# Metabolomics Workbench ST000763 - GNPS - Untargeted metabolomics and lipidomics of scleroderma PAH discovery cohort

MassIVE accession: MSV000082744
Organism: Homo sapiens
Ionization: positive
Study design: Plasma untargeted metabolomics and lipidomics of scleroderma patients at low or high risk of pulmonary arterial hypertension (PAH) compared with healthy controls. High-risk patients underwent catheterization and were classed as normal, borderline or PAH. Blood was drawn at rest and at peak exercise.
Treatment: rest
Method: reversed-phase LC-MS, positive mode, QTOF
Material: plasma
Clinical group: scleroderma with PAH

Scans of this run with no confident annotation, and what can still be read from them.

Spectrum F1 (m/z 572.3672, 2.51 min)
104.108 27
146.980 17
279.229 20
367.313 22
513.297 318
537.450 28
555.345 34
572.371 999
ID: Assigned ions: 555.345 C28H53NaO7P+, 513.297 C25H47NaO7P+, 104.108 C5H14NO+. Likely formula C28H56NO7P ([M+Na]+, ion C28H56NNaO7P+). Class: Glycerophospholipids.

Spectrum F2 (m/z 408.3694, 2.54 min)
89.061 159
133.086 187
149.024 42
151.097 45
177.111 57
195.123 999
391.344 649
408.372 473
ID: Precursor loses NH3 to 391.344. Fragments: 391.344 C22H47O5+, 195.123 C8H19O5+, 151.097 C6H15O4+. Tentatively 2-[2-[2-(2-tetradecoxyethoxy)ethoxy]ethoxy]ethanol, CCCCCCCCCCCCCCOCCOCCOCCOCCO or a related isomer (C22H46O5, [M+NH4]+). Class: Organooxygen compounds.
Candidates for C22H46O5 [M+NH4]+, with the chance of each: 2-[2-[2-(2-tetradecoxyethoxy)ethoxy]ethoxy]ethanol, CCCCCCCCCCCCCCOCCOCCOCCOCCO (0.51); something else (0.49)

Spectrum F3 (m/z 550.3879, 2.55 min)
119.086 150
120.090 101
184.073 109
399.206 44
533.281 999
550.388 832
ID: Peaks explained: 184.073 C5H15NO4P+, 119.086 C9H11+. The ion is C28H57NO7P+. Much of the strong signal is not assigned to this ion.

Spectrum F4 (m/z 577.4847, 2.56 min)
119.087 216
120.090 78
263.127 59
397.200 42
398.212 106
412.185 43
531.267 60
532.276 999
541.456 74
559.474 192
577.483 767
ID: Precursor loses H2O to 559.474. Fragments with one fitting formula: 119.087 C9H11+. No confident formula. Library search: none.

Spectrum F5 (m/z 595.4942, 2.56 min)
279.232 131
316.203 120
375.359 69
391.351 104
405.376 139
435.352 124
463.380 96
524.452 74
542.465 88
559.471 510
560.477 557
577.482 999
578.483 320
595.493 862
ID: Precursor loses H2O to 577.482. Assigned ions: 577.482 C36H65O5+, 559.471 C36H63O4+, 463.380 C29H51O4+, 405.376 C27H49O2+, 279.232 C18H31O2+. Likely formula C36H66O6 ([M+H]+, ion C36H67O6+).

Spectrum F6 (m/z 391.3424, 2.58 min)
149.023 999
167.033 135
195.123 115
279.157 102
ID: The ion is C22H47O5+. A better scan would help confirm this.

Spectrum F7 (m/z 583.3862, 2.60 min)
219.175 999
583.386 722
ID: Ion formula probably C33H51N4O5+.
Candidates for C33H47N3O5 [M+NH4]+, with the chance of each: CC(C)(C)c1cc(Cn2c(=O)[nH]c(=O)n(Cc3cc(C(C)(C)C)c(O)c(C(C)(C)C)c3)c2=O)cc(C(C)(C)C)c1O (0.46); something else (0.54)

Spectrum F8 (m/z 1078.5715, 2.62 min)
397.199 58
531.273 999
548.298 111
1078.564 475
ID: Ion formula probably C66H80NO12+. This ion alone may not settle the call. Much of the strong signal is not assigned to this ion.

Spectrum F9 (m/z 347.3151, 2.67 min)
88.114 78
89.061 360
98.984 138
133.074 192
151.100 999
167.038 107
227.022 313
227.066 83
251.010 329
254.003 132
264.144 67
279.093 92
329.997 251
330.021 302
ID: The ion is C20H43O4+. A better scan would help confirm this.

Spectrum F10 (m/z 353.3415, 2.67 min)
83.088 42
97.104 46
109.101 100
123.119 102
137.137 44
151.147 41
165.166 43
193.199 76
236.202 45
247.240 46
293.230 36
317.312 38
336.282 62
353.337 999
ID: Fragments with one fitting formula: 109.101 C8H13+. No confident formula. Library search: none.

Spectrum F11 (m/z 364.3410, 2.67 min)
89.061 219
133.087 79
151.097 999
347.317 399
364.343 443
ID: Assigned ions: 347.317 C20H43O4+, 151.097 C6H15O4+. Likely 2-[2-(2-tetradecoxyethoxy)ethoxy]ethanol, CCCCCCCCCCCCCCOCCOCCOCCO or a close isomer (C20H42O4, [M+NH4]+). Class: Organooxygen compounds.
Candidates for C20H42O4 [M+NH4]+, with the chance of each: 2-[2-(2-tetradecoxyethoxy)ethoxy]ethanol, CCCCCCCCCCCCCCOCCOCCOCCO (0.72); something else (0.28)

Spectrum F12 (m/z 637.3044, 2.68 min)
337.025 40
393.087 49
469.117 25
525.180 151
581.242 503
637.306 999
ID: Precursor loses C4H8 to 581.242. Ion formula probably C33H51O8P2+. This ion alone may not settle the call.

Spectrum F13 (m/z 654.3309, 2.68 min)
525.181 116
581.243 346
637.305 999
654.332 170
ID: Precursor loses NH3 to 637.305. Fragments: 637.305 C33H51O8P2+, 581.243 C29H43O8P2+, 525.181 C25H35O8P2+. Tentatively CC(C)(C)c1ccc(OP2(=O)OCC3(CO2)COP(=O)(Oc2ccc(C(C)(C)C)cc2C(C)(C)C)OC3)c(C(C)(C)C)c1 (C33H50O8P2, [M+NH4]+).
Candidates for C33H50O8P2 [M+NH4]+, with the chance of each: CC(C)(C)c1ccc(OP2(=O)OCC3(CO2)COP(=O)(Oc2ccc(C(C)(C)C)cc2C(C)(C)C)OC3)c(C(C)(C)C)c1 (0.63); something else (0.37)

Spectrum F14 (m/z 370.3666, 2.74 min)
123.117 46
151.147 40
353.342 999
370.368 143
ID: Precursor loses NH3 to 353.342. Peaks explained: 353.342 C23H45O2+, 123.117 C9H15+. Likely formula C23H44O2 ([M+NH4]+, ion C23H48NO2+).

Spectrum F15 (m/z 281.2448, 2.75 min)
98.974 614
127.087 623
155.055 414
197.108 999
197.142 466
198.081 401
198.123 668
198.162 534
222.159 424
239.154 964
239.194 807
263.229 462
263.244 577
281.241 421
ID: No confident formula. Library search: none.

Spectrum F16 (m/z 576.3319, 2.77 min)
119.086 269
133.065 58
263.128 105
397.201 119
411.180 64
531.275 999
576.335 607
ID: Precursor loses C2H7N to 531.275. Candidate ion formulas, none certain: C35H46NO6+, score 0.55; C28H51NO9P+, score 0.17. Assuming C35H46NO6+: peaks explained: 531.275 C33H39O6+, 119.086 C9H11+. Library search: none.

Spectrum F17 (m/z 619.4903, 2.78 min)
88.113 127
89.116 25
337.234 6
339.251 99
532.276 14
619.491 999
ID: Ion formula probably C36H68NaO6+. This ion alone may not settle the call.

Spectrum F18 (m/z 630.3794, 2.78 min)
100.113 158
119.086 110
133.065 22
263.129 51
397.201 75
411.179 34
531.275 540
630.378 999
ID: Fragments with one fitting formula: 119.086 C9H11+, 100.113 C6H14N+. Candidate ion formulas, none certain: C39H52NO6+, score 0.24. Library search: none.

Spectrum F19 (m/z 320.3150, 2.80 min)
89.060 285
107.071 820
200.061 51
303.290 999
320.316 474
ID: Precursor loses NH3 to 303.290. Peaks explained: 303.290 C18H39O3+, 107.071 C4H11O3+. Tentatively 2-(2-tetradecoxyethoxy)ethanol, CCCCCCCCCCCCCCOCCOCCO or a related isomer (C18H38O3, [M+NH4]+).
Candidates for C18H38O3 [M+NH4]+, with the chance of each: 2-(2-tetradecoxyethoxy)ethanol, CCCCCCCCCCCCCCOCCOCCO (0.62); something else (0.38)

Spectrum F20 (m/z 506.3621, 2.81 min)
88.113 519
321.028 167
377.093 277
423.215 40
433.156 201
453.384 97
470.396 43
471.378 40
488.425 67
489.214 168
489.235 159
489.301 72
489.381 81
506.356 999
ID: Fragments with one fitting formula: 88.113 C5H14N+. No confident formula. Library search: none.

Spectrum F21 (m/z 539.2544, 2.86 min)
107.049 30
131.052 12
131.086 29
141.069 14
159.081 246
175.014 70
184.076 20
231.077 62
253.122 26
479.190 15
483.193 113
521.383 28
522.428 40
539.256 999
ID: Precursor loses C4H8 to 483.193. Fragments with one fitting formula: 141.069 C11H9+, 131.086 C10H11+. No confident formula. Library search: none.

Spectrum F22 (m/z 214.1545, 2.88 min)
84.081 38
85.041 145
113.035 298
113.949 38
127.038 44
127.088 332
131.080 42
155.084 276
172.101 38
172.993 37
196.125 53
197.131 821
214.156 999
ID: Ion formula probably C10H20N3O2+. A better scan would help confirm this.

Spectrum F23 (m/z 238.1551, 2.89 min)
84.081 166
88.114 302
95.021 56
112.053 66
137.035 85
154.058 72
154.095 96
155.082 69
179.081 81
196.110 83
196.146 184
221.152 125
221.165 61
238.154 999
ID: Precursor loses C3H9N to 179.081. Ion formula probably C12H20N3O2+. A better scan would help confirm this.

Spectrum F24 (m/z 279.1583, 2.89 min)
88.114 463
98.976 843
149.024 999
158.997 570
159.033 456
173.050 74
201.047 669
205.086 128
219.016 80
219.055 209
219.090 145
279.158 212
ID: Probably not a sample metabolite as such: calcium adduct ion, CaC10H27N2O4+.

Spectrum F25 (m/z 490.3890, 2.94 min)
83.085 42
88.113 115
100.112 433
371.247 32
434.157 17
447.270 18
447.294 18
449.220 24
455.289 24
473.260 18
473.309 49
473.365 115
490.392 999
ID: Precursor loses NH3 to 473.365. Ion formula probably C30H52NO4+. A better scan would help confirm this.

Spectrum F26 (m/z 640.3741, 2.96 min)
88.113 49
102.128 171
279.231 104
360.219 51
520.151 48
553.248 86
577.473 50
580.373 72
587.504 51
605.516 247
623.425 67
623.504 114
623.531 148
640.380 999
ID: Fragments with one fitting formula: 102.128 C6H16N+, 88.113 C5H14N+. No confident formula. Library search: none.

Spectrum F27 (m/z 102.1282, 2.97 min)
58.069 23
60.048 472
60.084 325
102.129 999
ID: Ion formula probably C6H16N+.

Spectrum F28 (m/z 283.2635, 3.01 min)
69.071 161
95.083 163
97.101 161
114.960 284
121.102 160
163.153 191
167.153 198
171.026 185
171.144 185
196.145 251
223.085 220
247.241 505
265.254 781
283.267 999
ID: Precursor loses H2O to 265.254, 2 H2O to 247.241. Fragments with one fitting formula: 97.101 C7H13+. No confident formula. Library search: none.

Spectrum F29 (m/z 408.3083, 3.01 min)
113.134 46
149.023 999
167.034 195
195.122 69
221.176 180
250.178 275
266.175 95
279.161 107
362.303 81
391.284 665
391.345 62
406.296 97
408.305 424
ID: Precursor loses NH3 to 391.284. Fragments: 391.284 C24H39O4+, 279.161 C16H23O4+, 266.175 C15H24NO3+, 221.176 C11H25O4+, 167.034 C8H7O4+, 149.023 C8H5O3+. Likely formula C24H38O4 ([M+NH4]+, ion C24H42NO4+). Class: Benzene and substituted derivatives.
Candidates for C24H38O4 [M+NH4]+, with the chance of each: Bis(2-ethylhexyl) terephthalate, CCCCC(CC)COC(=O)c1ccc(C(=O)OCC(CC)CCCC)cc1 (0.30); bis(2-ethylhexyl) benzene-1,3-dicarboxylate, CCCCC(CC)COC(=O)c1cccc(C(=O)OCC(CC)CCCC)c1 (0.09); dioctyl benzene-1,4-dicarboxylate, CCCCCCCCOC(=O)c1ccc(C(=O)OCCCCCCCC)cc1 (0.06); bis(6-methylheptyl) benzene-1,3-dicarboxylate, CC(C)CCCCCOC(=O)c1cccc(C(=O)OCCCCCC(C)C)c1 (0.04); dioctyl benzene-1,3-dicarboxylate, CCCCCCCCOC(=O)c1cccc(C(=O)OCCCCCCCC)c1 (0.04); something else (0.47)
